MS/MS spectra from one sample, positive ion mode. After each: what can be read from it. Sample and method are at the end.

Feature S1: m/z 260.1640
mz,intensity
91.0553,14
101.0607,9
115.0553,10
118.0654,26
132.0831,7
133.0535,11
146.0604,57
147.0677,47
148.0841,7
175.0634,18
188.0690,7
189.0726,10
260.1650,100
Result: Ion C16H22NO2+, likely [M+H]+ of C16H21NO2; structure open. A better scan would help confirm this. Confidence 0.86. Retention time: 19.5 min.
Structure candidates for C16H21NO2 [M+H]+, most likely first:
34% 2-heptyl-3-hydroxy-4(1H)-Quinolone, CCCCCCCc1nc2ccccc2c(O)c1O
66% none of these
Annotated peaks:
260.1650 = precursor
175.0634 = C10H9NO2+•
147.0677 = C9H9NO+•
146.0604 = C9H8NO+
118.0654 = C8H8N+
115.0553 = C9H7+
101.0607 = C5H9O2+

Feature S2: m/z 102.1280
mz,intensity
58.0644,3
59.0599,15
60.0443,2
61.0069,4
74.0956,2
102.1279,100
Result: Ion formula C6H16N+; adduct and structure open. A better scan would help confirm this. Retention time: 19.5 min.

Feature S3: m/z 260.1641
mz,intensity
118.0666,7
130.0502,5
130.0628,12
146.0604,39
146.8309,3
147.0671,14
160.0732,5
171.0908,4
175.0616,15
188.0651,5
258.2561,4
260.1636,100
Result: Ion formula C16H22NO2+; adduct and structure open. A better scan would help confirm this. Retention time: 19.5 min.

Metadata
Species: Pseudomonas aeruginosa
Acquired on: timsTOF Pro
Study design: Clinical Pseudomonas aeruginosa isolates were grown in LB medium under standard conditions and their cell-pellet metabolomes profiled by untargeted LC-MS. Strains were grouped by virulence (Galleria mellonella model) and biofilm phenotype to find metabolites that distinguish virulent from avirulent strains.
Run details: method: reversed-phase C18 LC-MS, ESI positive, timsTOF Pro; material: bacterial cell pellet; time: grown to OD600 about 2; extract: methanol; strain: isolate ZG8510487; medium: LB medium
Dataset: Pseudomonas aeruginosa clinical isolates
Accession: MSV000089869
